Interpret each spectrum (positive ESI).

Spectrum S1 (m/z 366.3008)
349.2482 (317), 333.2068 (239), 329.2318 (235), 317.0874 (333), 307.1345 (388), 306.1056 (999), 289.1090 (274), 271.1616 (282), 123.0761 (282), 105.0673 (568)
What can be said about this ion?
Tentative composition C22H40NO3+. Much of the strong signal is not assigned to this ion. Eluted at 17.9 min.

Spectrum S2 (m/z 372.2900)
372.2874 (999, C24H38NO2+ (precursor)), 356.2746 (307), 355.2633 (758, C24H35O2+), 354.2819 (322), 338.2648 (161), 337.2490 (703, C24H33O+), 319.2464 (115), 295.2168 (74), 107.0836 (65), 105.0671 (199)
Annotation?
Tentative composition C24H38NO2+. The call may need more than this one scan. Eluted at 17.7 min.
Possible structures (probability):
  CC(CCC(N)=O)C1CCC2C3C(O)CC4CC(O)CCC4(C)C3CC(O)C12C as [M+H-2H2O]+ (0.15)
  CC(CCC(N)=O)C1CCC2=C3CCC4CC(O)CCC4(C)C3CC(O)C21C as [M+H-H2O]+ (0.13)
  CC(CCC(N)=O)C1CCC2C3C(=O)CC4CC(O)CCC4(C)C3CCC12C as [M+H-H2O]+ (0.04)
  none of these (0.68)

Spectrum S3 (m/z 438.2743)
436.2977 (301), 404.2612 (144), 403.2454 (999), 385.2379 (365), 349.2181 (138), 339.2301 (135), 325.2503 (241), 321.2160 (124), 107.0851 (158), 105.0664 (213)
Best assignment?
Fragments with one fitting formula: 107.0851 C8H11+. Eluted at 17.6 min.

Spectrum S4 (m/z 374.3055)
372.2463 (161), 357.2971 (239), 356.2914 (999, C24H38NO+), 355.2560 (322), 354.2760 (187), 340.2645 (162, C23H34NO+), 339.2666 (432, C24H35O+), 337.2476 (131), 321.2522 (98), 105.0688 (158, C8H9+)
Best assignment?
Ion C24H40NO2+, likely [M+H]+ of C24H39NO2; structure open. Eluted at 17.7 min.
Possible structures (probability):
  CC(CCC(N)=O)C1CCC2C3CC=C4CC(O)CCC4(C)C3CCC12C as [M+H]+ (0.30)
  CC(CCC(N)=O)C1CCC2C3CCC4CC(O)CCC4(C)C3CC(O)C12C as [M+H-H2O]+ (0.19)
  CC(CCC(N)=O)C1CCC2C3=CCC4CC(O)CCC4(C)C3CCC21C as [M+H]+ (0.09)
  none of these (0.42)

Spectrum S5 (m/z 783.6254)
396.1568 (115), 394.3106 (77, C27H40NO+), 393.3164 (336), 392.3140 (999, C24H42NO3+), 375.3107 (104), 374.3048 (271, C24H40NO2+), 357.2945 (169), 356.2918 (586, C24H38NO+), 339.2678 (252, C24H35O+), 321.2538 (95)
What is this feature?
Tentative composition C48H83N2O6+. Eluted at 17.7 min.

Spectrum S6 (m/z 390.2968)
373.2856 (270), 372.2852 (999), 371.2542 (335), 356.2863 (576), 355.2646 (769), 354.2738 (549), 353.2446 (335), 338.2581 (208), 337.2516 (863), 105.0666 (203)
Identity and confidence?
Precursor loses H2O to 372.2852, 2 H2O to 354.2738. Eluted at 17.7 min.

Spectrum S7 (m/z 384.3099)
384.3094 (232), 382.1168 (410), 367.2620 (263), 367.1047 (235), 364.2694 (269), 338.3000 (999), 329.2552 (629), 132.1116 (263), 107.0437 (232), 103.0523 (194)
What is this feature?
Tentative composition C22H42NO4+. Much of the strong signal is not assigned to this ion. Eluted at 17.9 min.

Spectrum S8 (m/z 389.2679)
389.2661 (999, C24H37O4+ (precursor)), 372.2784 (169), 371.2537 (409, C24H35O3+), 356.2939 (452), 354.2545 (187, C24H34O2+•), 353.2467 (600, C24H33O2+), 339.2654 (170), 335.2351 (253, C24H31O+), 105.0689 (214, C8H9+), 97.0609 (277)
Best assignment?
Ion C24H37O4+, likely [M+H]+ of C24H36O4; structure open. Eluted at 17.7 min.
Possible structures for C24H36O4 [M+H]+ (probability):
  3,12-Diketocholanic acid, CC(CCC(=O)O)C1CCC2C3CCC4CC(=O)CCC4(C)C3CC(=O)C12C (0.18)
  3alpha-Hydroxy-15-oxo-5beta-chol-8-en-24-oic Acid, CC(CCC(=O)O)C1CC(=O)C2C3=C(CCC21C)C1(C)CCC(O)CC1CC3 (0.08)
  9(11),(5beta)-Cholenic acid-3alpha-ol-12-one, CC(CCC(=O)O)C1CCC2C3CCC4CC(O)CCC4(C)C3=CC(=O)C12C (0.04)
  none of these (0.70)

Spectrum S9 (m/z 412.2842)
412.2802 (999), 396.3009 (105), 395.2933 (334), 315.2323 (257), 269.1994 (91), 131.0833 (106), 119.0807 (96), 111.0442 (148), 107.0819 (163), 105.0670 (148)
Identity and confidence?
Fragments with one fitting formula: 111.0442 C6H7O2+. Eluted at 17.8 min.

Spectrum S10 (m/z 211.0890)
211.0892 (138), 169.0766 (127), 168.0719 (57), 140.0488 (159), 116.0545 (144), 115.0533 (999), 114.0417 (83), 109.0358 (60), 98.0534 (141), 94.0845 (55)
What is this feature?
Precursor loses C2H2O to 169.0766. Eluted at 18.1 min.

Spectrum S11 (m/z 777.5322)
391.2845 (115), 390.2838 (554), 389.2673 (999, C24H37O4+), 373.2897 (54), 372.2841 (226), 371.2561 (119, C24H35O3+), 355.2646 (85), 353.2467 (88, C24H33O2+), 337.2508 (107, C24H33O+), 109.0638 (55, C7H9O+)
What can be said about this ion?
Tentative composition C48H73O8+. A better scan would help confirm this. Eluted at 17.8 min.

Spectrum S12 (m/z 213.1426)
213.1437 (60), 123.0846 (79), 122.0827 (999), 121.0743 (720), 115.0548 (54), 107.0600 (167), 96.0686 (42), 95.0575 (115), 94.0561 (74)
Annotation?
Formula candidates: C11H21N2S+ (score 0.60, explains 56%). The first would be C11H20N2S as [M+H]+. Assuming C11H21N2S+: assigned ions: 121.0743 C7H9N2+, 115.0548 C9H7+, 107.0600 C6H7N2+. Eluted at 17.7 min.

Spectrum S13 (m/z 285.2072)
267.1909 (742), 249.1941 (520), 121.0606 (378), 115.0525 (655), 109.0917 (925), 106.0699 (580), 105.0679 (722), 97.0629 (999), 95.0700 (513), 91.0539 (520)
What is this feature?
No confident match or formula. Eluted at 17.8 min.

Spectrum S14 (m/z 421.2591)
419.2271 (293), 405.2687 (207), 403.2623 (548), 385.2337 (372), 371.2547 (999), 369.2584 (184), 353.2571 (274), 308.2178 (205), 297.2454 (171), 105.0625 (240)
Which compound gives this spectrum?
Tentative composition C24H37O6+. Much of the strong signal is not assigned to this ion. Eluted at 17.6 min.

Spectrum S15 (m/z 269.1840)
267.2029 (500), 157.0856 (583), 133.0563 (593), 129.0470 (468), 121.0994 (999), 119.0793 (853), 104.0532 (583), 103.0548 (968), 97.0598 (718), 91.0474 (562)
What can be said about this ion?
Unassigned. Eluted at 18.0 min.

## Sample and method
Organism: Bacteria (unidentified marine isolate)
Mass spectrometer: micrOTOF-Q II
Method: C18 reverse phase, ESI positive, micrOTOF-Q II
Insecticidal activity class: C
Medium: A1 liquid medium
Extract: ethyl acetate
Material: bacterial culture extract
Study: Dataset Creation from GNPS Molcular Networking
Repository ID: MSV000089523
